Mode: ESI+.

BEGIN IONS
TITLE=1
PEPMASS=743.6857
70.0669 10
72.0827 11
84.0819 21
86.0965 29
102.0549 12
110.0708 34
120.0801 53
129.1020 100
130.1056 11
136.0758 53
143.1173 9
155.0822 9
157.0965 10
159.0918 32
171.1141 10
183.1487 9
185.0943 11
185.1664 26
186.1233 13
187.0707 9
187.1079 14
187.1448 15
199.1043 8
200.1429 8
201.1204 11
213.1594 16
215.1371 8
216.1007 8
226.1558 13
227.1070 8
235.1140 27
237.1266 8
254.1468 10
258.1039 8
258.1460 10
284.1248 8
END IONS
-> Small ions: 159.0918 C10H11N2+, 157.0965 C7H13N2O2+, 143.1173 C7H15N2O+, 136.0758 C8H10NO+, 110.0708 C5H8N3+, 102.0549 C4H8NO2+, 86.0965 C5H12N+. Formula candidates: C44H91N2O6+ 0.34. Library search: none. RT = 4.0 min

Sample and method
Organism or sample type: Homo sapiens
Acquired on: impact
Material: intestinal biopsy
Clinical group: inflammatory bowel disease
Accession: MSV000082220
